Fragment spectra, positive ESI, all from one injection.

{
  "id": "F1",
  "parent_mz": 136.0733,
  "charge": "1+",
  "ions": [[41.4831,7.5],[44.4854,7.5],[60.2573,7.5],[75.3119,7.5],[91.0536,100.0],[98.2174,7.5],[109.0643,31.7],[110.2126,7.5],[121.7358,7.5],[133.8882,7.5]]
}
Composition C8H10NO+; not identified further. This scan alone may not settle the call. Retention time: 171 s. CE 20.
Peak assignments: m/z 109.0643 C7H9O+ (HCN lost) | m/z 91.0536 C7H7+ (CH3NO lost)

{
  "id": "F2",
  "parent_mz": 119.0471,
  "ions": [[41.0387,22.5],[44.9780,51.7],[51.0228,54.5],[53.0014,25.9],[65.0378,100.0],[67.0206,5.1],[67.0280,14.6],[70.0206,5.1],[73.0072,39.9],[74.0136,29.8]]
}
Best ion formula, uncertain: C8H7O+. This scan alone may not settle the call. Retention time: 175 s. CE 20.
Peak assignments: m/z 65.0378 C5H5+ (C3H2O lost) | m/z 53.0014 C3HO+ (C5H6 lost) | m/z 51.0228 C4H3+ (C4H4O lost)
Ranked candidates for C8H6O [M+H]+: 35% Benzofuran, c1ccc2occc2c1 | 3% 4-but-3-en-1-ynoxybut-1-en-3-yne, C=CC#COC#CC=C | 3% 6-methylcyclohexa-1,5-dien-3-yne-1-carbaldehyde, Cc1cc#ccc1C=O | 59% none of these

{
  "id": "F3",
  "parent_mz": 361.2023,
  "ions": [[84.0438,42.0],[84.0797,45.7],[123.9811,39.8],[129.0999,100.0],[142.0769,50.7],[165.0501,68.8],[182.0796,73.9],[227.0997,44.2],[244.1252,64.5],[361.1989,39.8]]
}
Low-mass fragments fit 84.0797 C5H10N+. Retention time: 180 s. CE 20.

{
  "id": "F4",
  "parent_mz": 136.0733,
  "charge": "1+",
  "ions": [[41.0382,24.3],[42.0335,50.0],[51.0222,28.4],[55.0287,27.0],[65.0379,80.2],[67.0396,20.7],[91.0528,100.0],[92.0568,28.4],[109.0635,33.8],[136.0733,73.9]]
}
Composition C8H10NO+; not identified further. This scan alone may not settle the call. Retention time: 184 s. CE 20.
Peak assignments: m/z 136.0733 precursor | m/z 109.0635 C7H9O+ (HCN lost) | m/z 91.0528 C7H7+ (CH3NO lost) | m/z 65.0379 C5H5+ (C3H5NO lost) | m/z 51.0222 C4H3+ (C4H7NO lost) | m/z 42.0335 C2H4N+ (C6H6O lost) | m/z 41.0382 C3H5+ (C5H5NO lost)

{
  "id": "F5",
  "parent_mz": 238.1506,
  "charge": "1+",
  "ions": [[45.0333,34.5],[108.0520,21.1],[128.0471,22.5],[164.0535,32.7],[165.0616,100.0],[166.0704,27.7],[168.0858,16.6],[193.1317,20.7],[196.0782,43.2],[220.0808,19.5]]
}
Low-mass fragments fit 45.0333 C2H5O+. The spectrum may be mixed. Retention time: 199 s. CE 20.

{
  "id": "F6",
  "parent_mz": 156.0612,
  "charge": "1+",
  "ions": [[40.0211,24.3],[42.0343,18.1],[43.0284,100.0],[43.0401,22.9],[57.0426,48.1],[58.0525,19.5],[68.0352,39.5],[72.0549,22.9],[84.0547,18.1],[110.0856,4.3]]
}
Low-mass fragments fit 42.0343 C2H4N+. Retention time: 199 s. CE 20.

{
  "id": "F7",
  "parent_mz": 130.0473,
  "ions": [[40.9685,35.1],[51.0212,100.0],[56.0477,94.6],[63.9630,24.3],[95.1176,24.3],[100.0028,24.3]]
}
Losses from the precursor: C2H2O3 to 56.0477. Low-mass fragments fit 56.0477 C3H6N+. Retention time: 206 s. CE 20.

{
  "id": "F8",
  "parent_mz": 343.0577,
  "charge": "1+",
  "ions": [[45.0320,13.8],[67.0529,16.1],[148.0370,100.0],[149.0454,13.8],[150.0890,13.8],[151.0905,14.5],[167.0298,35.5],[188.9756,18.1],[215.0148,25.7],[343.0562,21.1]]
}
Losses from the precursor: C6H8O6 to 167.0298. Low-mass fragments fit 45.0320 C2H5O+. Retention time: 224 s. CE 20.

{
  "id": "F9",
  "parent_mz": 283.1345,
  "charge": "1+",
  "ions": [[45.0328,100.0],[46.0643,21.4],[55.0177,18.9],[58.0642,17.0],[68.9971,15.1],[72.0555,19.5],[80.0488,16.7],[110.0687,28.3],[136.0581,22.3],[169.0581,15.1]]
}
Low-mass fragments fit 58.0642 C3H8N+, 55.0177 C3H3O+, 46.0643 C2H8N+, 45.0328 C2H5O+. Retention time: 224 s. CE 20.

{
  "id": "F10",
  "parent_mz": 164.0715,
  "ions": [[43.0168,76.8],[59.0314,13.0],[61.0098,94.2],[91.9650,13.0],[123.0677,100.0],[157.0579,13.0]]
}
Best ion formula, uncertain: C6H14NO2S+. This scan alone may not settle the call. Retention time: 226 s. CE 20.
Peak assignments: m/z 61.0098 C2H5S+ | m/z 43.0168 C2H3O+

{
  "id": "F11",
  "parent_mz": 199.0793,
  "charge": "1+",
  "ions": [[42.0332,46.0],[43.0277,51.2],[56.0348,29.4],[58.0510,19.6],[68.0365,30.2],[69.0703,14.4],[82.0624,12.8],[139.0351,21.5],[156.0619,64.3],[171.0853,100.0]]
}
Ion C7H11N4O3+, likely [M+H]+ of C7H10N4O3; structure open. This scan alone may not settle the call. Retention time: 227 s. CE 20.
Peak assignments: m/z 171.0853 C6H11N4O2+ (CO lost) | m/z 69.0703 C5H9+ | m/z 42.0332 C2H4N+
Ranked candidates for C7H10N4O3 [M+H]+: 9% N-(2-amino-4,6-dimethoxypyrimidin-5-yl)formamide, COc1nc(N)nc(OC)c1NC=O | 3% 6-Amino-5-(N-methylformylamino)-1-methyluracil, CN(C=O)c1c(N)n(C)c(=O)[nH]c1=O | 88% none of these

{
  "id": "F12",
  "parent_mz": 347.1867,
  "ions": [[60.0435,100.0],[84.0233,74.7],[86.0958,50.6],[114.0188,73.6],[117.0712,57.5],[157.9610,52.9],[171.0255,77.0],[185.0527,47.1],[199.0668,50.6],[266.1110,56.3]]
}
Low-mass fragments fit 114.0188 C4H4NO3+, 86.0958 C5H12N+, 60.0435 C2H6NO+. The spectrum may be mixed. Retention time: 252 s. CE 20.

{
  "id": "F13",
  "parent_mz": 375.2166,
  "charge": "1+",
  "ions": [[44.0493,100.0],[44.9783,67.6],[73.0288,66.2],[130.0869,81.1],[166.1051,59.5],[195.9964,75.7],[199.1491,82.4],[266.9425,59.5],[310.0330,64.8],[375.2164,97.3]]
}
Low-mass fragments fit 73.0288 C3H5O2+, 44.0493 C2H6N+. Retention time: 259 s. CE 20.

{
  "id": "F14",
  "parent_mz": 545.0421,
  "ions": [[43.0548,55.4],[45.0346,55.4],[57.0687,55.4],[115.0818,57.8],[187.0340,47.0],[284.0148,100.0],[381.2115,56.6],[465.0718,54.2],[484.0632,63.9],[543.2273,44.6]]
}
Tentatively tyrosine O-sulfate, NC(Cc1ccc(OS(=O)(=O)O)cc1)C(=O)O (C9H11NO6S, [2M+Na]+). Class: Carboxylic acids and derivatives. This ion alone may not settle the call. Retention time: 264 s. CE 20.
Peak assignments: m/z 57.0687 C4H9+ | m/z 45.0346 C2H5O+ | m/z 43.0548 C3H7+

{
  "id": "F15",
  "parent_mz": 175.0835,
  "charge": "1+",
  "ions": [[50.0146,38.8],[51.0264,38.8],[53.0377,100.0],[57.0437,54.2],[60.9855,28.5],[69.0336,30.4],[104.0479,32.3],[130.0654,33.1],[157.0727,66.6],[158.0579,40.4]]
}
Best ion formula, uncertain: C10H11N2O+. This scan alone may not settle the call. Retention time: 266 s. CE 20.
Peak assignments: m/z 158.0579 C10H8NO+ (NH3 lost) | m/z 130.0654 C9H8N+ (CH3NO lost) | m/z 104.0479 C7H6N+ (C3H5NO lost) | m/z 69.0336 C4H5O+ | m/z 57.0437 C2H5N2+ | m/z 53.0377 C4H5+

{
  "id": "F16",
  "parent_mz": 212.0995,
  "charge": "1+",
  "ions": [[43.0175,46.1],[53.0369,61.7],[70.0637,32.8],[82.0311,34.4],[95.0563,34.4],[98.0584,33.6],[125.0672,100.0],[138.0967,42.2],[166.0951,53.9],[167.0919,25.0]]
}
Best ion formula, uncertain: C9H14N3O3+. This scan alone may not settle the call. Retention time: 268 s. CE 20.

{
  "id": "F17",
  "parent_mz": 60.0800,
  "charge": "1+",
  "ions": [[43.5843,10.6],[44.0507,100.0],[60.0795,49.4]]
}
Best ion formula, uncertain: C3H10N+. Possibly formed in the source. Retention time: 281 s. CE 20.
Peak assignments: m/z 60.0795 precursor | m/z 44.0507 C2H6N+ (CH4 lost)

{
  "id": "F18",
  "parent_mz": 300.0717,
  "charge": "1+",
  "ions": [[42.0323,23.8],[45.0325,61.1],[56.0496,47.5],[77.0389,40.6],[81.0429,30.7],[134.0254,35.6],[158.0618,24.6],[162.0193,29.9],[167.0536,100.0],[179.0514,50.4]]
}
Low-mass fragments fit 56.0496 C3H6N+, 45.0325 C2H5O+, 42.0323 C2H4N+. Retention time: 282 s. CE 20.

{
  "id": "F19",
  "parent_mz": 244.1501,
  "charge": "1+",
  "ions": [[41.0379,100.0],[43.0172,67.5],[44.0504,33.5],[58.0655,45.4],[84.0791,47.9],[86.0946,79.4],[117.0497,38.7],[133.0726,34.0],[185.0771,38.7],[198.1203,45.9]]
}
Best ion formula, uncertain: C12H22NO4+. This scan alone may not settle the call. Retention time: 284 s. CE 20.
Peak assignments: m/z 86.0946 C5H12N+ | m/z 84.0791 C5H10N+ | m/z 58.0655 C3H8N+ | m/z 44.0504 C2H6N+ | m/z 43.0172 C2H3O+ | m/z 41.0379 C3H5+

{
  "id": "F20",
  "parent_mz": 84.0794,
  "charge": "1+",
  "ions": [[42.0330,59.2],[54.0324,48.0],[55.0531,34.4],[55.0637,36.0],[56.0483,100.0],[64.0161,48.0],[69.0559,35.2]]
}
Ion C5H10N+, likely [M+H]+ of C5H9N; structure open. This scan alone may not settle the call. Retention time: 288 s. CE 20.
Peak assignments: m/z 56.0483 C3H6N+ (C2H4 lost) | m/z 55.0531 C4H7+ (CH3N lost) | m/z 54.0324 C3H4N+ (C2H6 lost) | m/z 42.0330 C2H4N+ (C3H6 lost)

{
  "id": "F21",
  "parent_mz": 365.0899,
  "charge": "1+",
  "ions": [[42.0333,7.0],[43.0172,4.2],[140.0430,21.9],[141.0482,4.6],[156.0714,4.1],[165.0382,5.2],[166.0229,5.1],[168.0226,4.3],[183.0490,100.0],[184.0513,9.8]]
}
Possibly a dimer of the ion at 183.0490. Candidate ion formulas, none certain: C15H17N4O5S+, score 0.22. Low-mass fragments fit 140.0430 C5H6N3O2+, 42.0333 C2H4N+. Retention time: 288 s. CE 20.

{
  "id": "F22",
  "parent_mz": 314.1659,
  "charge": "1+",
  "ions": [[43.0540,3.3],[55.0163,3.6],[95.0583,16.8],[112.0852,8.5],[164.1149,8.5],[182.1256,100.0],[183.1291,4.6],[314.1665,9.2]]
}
Ion C14H24N3O5+, likely [M+H]+ of C14H23N3O5; structure open. Retention time: 290 s. CE 20.

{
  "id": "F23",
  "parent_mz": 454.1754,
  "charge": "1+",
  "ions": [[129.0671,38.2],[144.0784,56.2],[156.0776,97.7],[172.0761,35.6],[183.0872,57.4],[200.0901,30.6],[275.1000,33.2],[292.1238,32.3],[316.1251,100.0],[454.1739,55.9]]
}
Candidate ion formulas, none certain: C24H28N3O4S+, score 0.47; C20H28N3O9+, score 0.12. Losses from the precursor: C6H10O5 to 292.1238. Retention time: 292 s. CE 20.

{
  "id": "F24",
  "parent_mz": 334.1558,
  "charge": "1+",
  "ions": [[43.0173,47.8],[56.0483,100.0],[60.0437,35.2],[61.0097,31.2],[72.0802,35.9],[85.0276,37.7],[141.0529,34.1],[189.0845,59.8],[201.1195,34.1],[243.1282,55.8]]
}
Low-mass fragments fit 72.0802 C4H10N+, 60.0437 C2H6NO+, 56.0483 C3H6N+, 43.0173 C2H3O+. Retention time: 301 s. CE 20.

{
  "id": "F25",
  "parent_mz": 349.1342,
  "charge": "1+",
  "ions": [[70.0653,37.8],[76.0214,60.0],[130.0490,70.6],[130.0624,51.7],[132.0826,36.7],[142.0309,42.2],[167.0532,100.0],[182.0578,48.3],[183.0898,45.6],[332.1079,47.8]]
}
Best ion formula, uncertain: C17H21N2O6+. This ion alone may not settle the call. Retention time: 305 s. CE 20.
Peak assignments: m/z 332.1079 C17H18NO6+ (NH3 lost) | m/z 183.0898 C12H11N2+ | m/z 182.0578 C12H8NO+ | m/z 167.0532 C5H11O6+ | m/z 130.0490 C5H8NO3+ | m/z 70.0653 C4H8N+

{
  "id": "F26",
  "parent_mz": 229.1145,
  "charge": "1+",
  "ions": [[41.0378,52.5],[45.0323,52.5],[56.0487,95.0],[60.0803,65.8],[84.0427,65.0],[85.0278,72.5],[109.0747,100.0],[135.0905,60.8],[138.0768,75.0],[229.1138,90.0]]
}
Candidate ion formulas, none certain: C10H17N2O4+, score 0.77. If right, neutral C10H16N2O4, [M+H]+. If C10H17N2O4+: assigned ions: 138.0768 C4H12NO4+, 135.0905 C8H11N2+, 109.0747 C6H9N2+, 85.0278 C4H5O2+, 84.0427 C4H6NO+, 60.0803 C3H10N+, 56.0487 C3H6N+, 45.0323 C2H5O+, 41.0378 C3H5+. Retention time: 310 s. CE 20.

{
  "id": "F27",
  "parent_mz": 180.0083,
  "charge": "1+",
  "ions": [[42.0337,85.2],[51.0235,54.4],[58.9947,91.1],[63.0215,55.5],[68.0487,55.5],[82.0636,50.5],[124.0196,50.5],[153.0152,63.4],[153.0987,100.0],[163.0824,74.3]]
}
Low-mass fragments fit 42.0337 C2H4N+. Retention time: 312 s. CE 20.

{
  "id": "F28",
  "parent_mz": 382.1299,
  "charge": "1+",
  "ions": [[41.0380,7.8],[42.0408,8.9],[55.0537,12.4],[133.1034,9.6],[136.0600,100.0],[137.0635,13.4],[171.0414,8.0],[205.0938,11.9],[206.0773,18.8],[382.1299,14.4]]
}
Low-mass fragments fit 55.0537 C4H7+, 41.0380 C3H5+. Retention time: 313 s. CE 20.

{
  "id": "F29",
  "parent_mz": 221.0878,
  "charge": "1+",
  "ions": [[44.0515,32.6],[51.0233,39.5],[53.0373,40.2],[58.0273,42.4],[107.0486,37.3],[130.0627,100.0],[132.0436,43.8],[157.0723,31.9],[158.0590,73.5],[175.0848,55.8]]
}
Losses from the precursor: CH2O2 + H2O to 157.0723. Low-mass fragments fit 58.0273 C2H4NO+, 51.0233 C4H3+. Retention time: 319 s. CE 20.

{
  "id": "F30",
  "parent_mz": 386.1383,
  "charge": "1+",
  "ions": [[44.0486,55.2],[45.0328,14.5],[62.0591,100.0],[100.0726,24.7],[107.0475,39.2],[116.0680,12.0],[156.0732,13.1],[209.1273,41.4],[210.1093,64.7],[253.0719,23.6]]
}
Losses from the precursor: C6H8O6 to 210.1093. Low-mass fragments fit 62.0591 C2H8NO+, 45.0328 C2H5O+, 44.0486 C2H6N+. Retention time: 328 s. CE 20.

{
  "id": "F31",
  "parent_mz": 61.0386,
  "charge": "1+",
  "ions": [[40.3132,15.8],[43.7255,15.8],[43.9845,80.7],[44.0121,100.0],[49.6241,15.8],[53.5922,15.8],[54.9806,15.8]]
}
Best ion formula, uncertain: CH5N2O+. Retention time: 331 s. CE 20.

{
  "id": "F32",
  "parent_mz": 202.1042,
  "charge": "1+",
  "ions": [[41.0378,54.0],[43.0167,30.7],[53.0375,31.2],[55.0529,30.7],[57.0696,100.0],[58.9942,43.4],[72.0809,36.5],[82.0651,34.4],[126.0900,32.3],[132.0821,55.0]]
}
Best ion formula, uncertain: C9H16NO4+. This scan alone may not settle the call. Retention time: 331 s. CE 20.
Peak assignments: m/z 126.0900 C7H12NO+ (C2H4O3 lost) | m/z 82.0651 C5H8N+ | m/z 72.0809 C4H10N+ | m/z 57.0696 C4H9+ | m/z 55.0529 C4H7+ | m/z 53.0375 C4H5+ | m/z 43.0167 C2H3O+ | m/z 41.0378 C3H5+
Ranked candidates for C9H17NO5 [M+H-H2O]+: 17% pantothenic acid, CC(C)(CO)C(O)C(=O)NCCC(=O)O | 83% none of these

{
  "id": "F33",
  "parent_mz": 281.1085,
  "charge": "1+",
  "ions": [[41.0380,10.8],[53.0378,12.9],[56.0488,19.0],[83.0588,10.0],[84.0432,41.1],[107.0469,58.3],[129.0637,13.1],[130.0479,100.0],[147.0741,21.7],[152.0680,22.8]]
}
Best ion formula, uncertain: C11H18N2NaO5+. This ion alone may not settle the call. Retention time: 334 s. CE 20.
Peak assignments: m/z 152.0680 C6H11NNaO2+ | m/z 147.0741 C5H11N2O3+ | m/z 56.0488 C3H6N+ | m/z 53.0378 C4H5+ | m/z 41.0380 C3H5+

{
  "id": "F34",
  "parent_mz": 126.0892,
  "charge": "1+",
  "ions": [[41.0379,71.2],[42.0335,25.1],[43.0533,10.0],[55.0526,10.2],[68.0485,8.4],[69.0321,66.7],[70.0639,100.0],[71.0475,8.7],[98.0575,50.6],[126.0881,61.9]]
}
Candidate ion formulas, none certain: C7H12NO+, score 0.43. Losses from the precursor: C2H4 to 98.0575. Low-mass fragments fit 70.0639 C4H8N+, 55.0526 C4H7+, 43.0533 C3H7+, 42.0335 C2H4N+, 41.0379 C3H5+. Retention time: 341 s. CE 20.

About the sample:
Organism: Homo sapiens
Acquired on: Bruker TIMS tof MS
Preparation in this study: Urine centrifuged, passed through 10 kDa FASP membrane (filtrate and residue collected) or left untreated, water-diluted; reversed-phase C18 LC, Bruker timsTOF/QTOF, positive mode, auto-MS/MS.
Material: urine
Extract: untreated raw urine
This injection: factor: Metabolite peak Area; sample source: Urine; chromatography: Reversed phase; Bruker Intensity Solo 1.8 C18-2 (2.1 × 100 mm 1.8 μm 90 Å)
Data set: Evaluation of FASP protocol for a mass spectrometry based multiomics analysis of urine sample
